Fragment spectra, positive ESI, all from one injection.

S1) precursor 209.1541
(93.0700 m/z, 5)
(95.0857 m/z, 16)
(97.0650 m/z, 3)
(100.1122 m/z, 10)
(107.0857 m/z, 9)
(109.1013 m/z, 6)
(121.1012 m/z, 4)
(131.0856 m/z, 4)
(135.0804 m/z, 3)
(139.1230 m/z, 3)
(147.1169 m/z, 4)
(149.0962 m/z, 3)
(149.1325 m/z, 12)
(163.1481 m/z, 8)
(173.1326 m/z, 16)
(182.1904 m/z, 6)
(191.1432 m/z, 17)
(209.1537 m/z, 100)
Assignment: Likely formula C13H20O2 ([M+H]+, ion C13H21O2+). Observed at 28.3 min.
Fragment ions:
- 93.0700 C7H9+
- 95.0857 C7H11+
- 97.0650 C6H9O+
- 107.0857 C8H11+
- 109.1013 C8H13+
- 121.1012 C9H13+
- 131.0856 C10H11+
- 135.0804 C9H11O+
- 147.1169 C11H15+
- 149.0962 C10H13O+
- 149.1325 C11H17+
- 163.1481 C12H19+
- 173.1326 C13H17+
- 191.1432 C13H19O+
- 209.1537 precursor

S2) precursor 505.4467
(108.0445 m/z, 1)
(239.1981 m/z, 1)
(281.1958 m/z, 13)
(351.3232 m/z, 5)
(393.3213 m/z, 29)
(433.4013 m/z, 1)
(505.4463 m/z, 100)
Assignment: Ranked ion formulas (unconfirmed): C29H61O6+, score 0.52. Top candidate: [M+H]+ of C29H60O6. Assuming C29H61O6+: peaks explained: 393.3213 C21H45O6+, 281.1958 C13H29O6+. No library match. Observed at 28.6 min.

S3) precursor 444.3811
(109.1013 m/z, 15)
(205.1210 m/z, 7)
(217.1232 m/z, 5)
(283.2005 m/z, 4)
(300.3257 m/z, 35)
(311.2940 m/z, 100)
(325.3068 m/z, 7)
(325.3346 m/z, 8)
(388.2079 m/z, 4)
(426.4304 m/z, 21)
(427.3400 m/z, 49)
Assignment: Small ions: 109.1013 C8H13+. Ranked ion formulas (unconfirmed): C24H50N3O4+, score 0.29. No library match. Observed at 28.7 min.

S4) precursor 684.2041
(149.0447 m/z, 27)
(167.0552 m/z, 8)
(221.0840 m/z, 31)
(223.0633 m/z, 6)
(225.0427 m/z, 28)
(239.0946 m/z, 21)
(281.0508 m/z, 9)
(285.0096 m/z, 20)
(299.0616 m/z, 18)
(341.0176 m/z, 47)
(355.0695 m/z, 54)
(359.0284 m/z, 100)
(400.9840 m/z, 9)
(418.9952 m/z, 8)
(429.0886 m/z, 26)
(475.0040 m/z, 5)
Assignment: Reads as siloxane background ion. Observed at 28.8 min.

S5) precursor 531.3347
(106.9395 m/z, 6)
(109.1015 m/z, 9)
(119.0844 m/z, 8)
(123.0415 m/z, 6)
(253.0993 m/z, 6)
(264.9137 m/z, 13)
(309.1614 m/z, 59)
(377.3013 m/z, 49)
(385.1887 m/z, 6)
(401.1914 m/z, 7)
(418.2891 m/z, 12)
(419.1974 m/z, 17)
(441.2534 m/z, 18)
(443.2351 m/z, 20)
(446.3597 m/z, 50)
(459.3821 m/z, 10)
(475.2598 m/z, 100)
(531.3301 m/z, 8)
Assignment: Small ions: 109.1015 C8H13+. Formula: undetermined. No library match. Observed at 28.8 min.

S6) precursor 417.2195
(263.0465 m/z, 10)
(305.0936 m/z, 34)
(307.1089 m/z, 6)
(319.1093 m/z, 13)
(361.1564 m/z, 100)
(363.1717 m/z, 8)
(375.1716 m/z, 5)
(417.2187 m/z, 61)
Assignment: Precursor loses C4H8 to 361.1564. Ranked ion formulas (unconfirmed): C24H34O4P+, score 0.32. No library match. Observed at 28.9 min.

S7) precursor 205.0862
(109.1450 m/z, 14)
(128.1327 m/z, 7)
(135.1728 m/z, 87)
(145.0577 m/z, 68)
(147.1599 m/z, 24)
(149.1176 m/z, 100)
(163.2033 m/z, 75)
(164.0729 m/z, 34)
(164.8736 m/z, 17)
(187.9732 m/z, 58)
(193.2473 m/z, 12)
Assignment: The ion is C12H13O3+. A better scan would help confirm this. Some main peaks are unassigned, so the spectrum may be mixed. Observed at 28.9 min.

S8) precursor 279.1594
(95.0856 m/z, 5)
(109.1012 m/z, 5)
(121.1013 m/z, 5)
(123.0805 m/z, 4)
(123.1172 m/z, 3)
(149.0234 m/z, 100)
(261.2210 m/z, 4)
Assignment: Likely formula C16H22O4 ([M+H]+, ion C16H23O4+). Class: Benzene and substituted derivatives. Observed at 29.0 min.
Fragment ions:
- 95.0856 C7H11+
- 109.1012 C8H13+
- 121.1013 C9H13+
- 149.0234 C8H5O3+
Chance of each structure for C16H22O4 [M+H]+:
- 0.30 Dibutyl phthalate, CCCCOC(=O)c1ccccc1C(=O)OCCCC
- 0.07 Diisobutyl phthalate, CC(C)COC(=O)c1ccccc1C(=O)OCC(C)C
- 0.05 MEHP, CCCCC(CC)COC(=O)c1ccccc1C(=O)O
- 0.58 something else

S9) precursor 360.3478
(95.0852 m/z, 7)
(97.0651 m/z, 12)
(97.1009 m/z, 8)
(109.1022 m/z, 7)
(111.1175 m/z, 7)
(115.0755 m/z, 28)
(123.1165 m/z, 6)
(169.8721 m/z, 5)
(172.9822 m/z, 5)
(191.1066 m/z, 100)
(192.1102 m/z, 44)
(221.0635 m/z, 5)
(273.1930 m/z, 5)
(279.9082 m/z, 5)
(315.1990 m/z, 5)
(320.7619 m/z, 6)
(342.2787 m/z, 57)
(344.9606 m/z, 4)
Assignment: Small ions: 123.1165 C9H15+, 111.1175 C8H15+, 109.1022 C8H13+, 97.1009 C7H13+, 95.0852 C7H11+. Formula: undetermined. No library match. Observed at 29.0 min.

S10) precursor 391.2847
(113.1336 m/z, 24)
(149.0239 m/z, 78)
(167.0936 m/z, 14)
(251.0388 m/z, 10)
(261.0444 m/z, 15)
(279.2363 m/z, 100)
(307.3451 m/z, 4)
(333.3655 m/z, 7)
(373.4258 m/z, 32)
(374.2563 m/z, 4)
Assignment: Tentative composition C24H39O4+. Some main peaks are unassigned, so the spectrum may be mixed. Observed at 29.5 min.

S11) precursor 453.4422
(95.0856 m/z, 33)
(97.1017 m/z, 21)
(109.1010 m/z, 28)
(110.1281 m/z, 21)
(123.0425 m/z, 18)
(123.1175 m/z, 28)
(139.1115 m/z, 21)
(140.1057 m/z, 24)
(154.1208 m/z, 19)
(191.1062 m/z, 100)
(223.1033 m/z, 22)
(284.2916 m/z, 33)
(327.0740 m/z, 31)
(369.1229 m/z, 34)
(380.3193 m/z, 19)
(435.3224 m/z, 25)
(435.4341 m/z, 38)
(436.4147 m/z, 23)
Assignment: Tentative composition C28H57N2O2+. Observed at 29.7 min.

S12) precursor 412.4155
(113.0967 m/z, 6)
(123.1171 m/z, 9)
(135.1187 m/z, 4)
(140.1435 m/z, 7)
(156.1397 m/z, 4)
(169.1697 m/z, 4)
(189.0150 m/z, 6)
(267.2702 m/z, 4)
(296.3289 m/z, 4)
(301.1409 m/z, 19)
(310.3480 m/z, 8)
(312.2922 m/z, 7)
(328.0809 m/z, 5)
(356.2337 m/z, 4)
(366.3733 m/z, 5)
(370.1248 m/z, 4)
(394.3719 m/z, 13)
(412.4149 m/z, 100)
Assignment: The ion is C26H54NO2+. A better scan would help confirm this. Observed at 29.8 min.

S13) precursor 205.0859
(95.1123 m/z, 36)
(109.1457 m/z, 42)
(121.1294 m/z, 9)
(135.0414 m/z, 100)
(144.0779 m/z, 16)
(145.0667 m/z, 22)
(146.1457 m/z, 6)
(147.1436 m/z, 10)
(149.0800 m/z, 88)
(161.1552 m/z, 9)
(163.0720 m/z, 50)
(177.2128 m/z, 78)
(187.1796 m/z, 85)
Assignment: The ion is C12H13O3+. A better scan would help confirm this. Some main peaks are unassigned, so the spectrum may be mixed. Observed at 30.0 min.

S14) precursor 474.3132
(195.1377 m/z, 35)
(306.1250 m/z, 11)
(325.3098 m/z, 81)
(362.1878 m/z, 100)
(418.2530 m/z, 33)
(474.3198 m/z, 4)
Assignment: Precursor loses C4H8 to 418.2530. Ranked ion formulas (unconfirmed): C28H45NO3P+, score 0.11. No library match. Observed at 30.2 min.

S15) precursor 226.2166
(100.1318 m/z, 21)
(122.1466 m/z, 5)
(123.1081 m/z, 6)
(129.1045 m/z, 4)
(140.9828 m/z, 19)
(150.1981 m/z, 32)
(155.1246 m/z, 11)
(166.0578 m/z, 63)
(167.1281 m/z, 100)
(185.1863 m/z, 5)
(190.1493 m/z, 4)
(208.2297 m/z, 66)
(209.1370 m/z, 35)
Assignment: Tentative composition C14H28NO+. A better scan would help confirm this. Some main peaks are unassigned, so the spectrum may be mixed. Observed at 30.3 min.

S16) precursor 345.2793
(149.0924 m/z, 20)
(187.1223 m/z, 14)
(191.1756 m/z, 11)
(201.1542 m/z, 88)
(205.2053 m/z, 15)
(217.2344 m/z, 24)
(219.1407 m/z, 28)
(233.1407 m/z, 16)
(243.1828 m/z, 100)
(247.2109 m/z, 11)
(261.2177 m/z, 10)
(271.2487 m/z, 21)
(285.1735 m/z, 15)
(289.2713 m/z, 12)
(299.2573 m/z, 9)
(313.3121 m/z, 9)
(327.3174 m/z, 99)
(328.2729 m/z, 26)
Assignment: The ion is C23H37O2+. A better scan would help confirm this. Some main peaks are unassigned, so the spectrum may be mixed. Observed at 30.7 min.

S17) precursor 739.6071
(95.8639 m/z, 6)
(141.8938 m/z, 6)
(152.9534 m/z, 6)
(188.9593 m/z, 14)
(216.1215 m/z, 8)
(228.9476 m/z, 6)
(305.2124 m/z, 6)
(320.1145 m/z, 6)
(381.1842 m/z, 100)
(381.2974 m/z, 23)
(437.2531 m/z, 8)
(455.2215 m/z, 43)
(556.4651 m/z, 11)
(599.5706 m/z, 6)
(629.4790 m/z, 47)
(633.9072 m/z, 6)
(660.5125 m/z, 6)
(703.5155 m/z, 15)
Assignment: Tentative composition C42H84NaO8+. Another ion of the same compound would help confirm this. Observed at 30.9 min.

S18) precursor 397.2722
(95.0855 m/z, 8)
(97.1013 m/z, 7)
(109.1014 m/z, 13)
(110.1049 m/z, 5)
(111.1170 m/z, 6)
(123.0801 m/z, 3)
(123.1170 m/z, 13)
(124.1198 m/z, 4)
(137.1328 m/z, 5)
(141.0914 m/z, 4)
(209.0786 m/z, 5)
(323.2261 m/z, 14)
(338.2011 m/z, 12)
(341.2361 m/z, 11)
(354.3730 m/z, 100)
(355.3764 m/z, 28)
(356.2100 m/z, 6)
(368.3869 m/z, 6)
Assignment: Small ions: 137.1328 C10H17+, 123.1170 C9H15+, 111.1170 C8H15+, 109.1014 C8H13+, 97.1013 C7H13+, 95.0855 C7H11+. Formula: undetermined. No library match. Observed at 30.9 min.

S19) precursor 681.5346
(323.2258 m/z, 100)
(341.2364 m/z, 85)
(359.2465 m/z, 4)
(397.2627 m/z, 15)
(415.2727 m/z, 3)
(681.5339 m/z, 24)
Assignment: Ranked ion formulas (unconfirmed): C37H79O6P2+, score 0.55; C39H74N2O5P+, score 0.19. Top candidate: [M+H]+ of C37H78O6P2. Assuming C37H79O6P2+: main product ions: 397.2627 C19H43O4P2+, 341.2364 C16H39O3P2+. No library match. Observed at 31.1 min.

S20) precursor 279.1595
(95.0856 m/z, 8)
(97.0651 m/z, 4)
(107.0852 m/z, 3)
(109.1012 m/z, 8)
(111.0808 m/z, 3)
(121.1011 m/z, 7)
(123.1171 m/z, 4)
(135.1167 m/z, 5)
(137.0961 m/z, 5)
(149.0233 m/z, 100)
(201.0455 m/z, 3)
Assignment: Likely formula C16H22O4 ([M+H]+, ion C16H23O4+). Class: Benzene and substituted derivatives. Observed at 31.2 min.
Fragment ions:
- 95.0856 C7H11+
- 109.1012 C8H13+
- 121.1011 C9H13+
- 123.1171 C9H15+
- 135.1167 C10H15+
- 137.0961 C9H13O+
- 149.0233 C8H5O3+
Chance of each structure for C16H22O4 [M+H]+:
- 0.30 Dibutyl phthalate, CCCCOC(=O)c1ccccc1C(=O)OCCCC
- 0.07 Diisobutyl phthalate, CC(C)COC(=O)c1ccccc1C(=O)OCC(C)C
- 0.05 MEHP, CCCCC(CC)COC(=O)c1ccccc1C(=O)O
- 0.58 something else

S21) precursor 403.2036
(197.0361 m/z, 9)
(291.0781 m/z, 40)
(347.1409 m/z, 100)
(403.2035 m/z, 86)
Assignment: Tentative composition C23H32O4P+. Observed at 31.8 min.
Fragment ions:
- 197.0361 C9H10O3P+
- 291.0781 C15H16O4P+
- 347.1409 C19H24O4P+
- 403.2035 precursor
Chance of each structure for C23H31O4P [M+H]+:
- 0.16 Cc1cc2c(c(C(C)(C)C)c1)OP(=O)(O)Oc1c(cc(C)cc1C(C)(C)C)C2
- 0.84 something else

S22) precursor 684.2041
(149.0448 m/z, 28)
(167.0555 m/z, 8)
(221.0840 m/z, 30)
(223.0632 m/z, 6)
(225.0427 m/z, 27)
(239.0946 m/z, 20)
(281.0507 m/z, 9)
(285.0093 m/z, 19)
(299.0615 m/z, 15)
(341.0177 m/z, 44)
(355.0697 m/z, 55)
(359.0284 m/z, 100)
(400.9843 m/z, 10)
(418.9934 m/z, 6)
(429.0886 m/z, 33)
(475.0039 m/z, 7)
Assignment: Reads as siloxane background ion. Observed at 31.9 min.

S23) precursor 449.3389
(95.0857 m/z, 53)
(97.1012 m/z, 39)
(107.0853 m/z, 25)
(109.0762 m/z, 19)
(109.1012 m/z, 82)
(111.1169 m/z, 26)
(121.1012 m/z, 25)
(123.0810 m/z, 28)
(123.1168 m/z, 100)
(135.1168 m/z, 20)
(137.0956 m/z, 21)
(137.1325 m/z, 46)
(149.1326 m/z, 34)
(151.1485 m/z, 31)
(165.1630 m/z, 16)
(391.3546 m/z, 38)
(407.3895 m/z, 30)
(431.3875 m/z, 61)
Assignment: Small ions: 151.1485 C11H19+, 149.1326 C11H17+, 137.1325 C10H17+, 135.1168 C10H15+, 123.1168 C9H15+, 121.1012 C9H13+, 111.1169 C8H15+, 109.1012 C8H13+, 109.0762 C6H9N2+, 107.0853 C8H11+, 97.1012 C7H13+, 95.0857 C7H11+. Formula: undetermined. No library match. Observed at 31.9 min.

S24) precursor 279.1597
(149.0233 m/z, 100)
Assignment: Tentatively Dibutyl phthalate, CCCCOC(=O)c1ccccc1C(=O)OCCCC or a related isomer (C16H22O4, [M+H]+). Class: Benzene and substituted derivatives. Observed at 32.3 min.
Fragment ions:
- 149.0233 C8H5O3+
Chance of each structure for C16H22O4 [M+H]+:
- 0.51 Dibutyl phthalate, CCCCOC(=O)c1ccccc1C(=O)OCCCC
- 0.07 Diisobutyl phthalate, CC(C)COC(=O)c1ccccc1C(=O)OCC(C)C
- 0.05 MEHP, CCCCC(CC)COC(=O)c1ccccc1C(=O)O
- 0.37 something else

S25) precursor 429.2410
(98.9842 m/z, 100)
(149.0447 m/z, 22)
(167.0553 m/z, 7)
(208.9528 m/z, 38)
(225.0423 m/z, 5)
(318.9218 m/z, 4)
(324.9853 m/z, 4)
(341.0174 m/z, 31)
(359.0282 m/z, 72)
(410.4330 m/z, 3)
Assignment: Reads as siloxane background ion. Observed at 32.4 min.

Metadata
Organism: Homo sapiens
Instrument: LTQ Orbitrap Velos
Treatment: icMERS-CoV infection
Material: primary lung fibroblasts
Method: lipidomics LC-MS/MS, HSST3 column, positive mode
Time: 48 h
Data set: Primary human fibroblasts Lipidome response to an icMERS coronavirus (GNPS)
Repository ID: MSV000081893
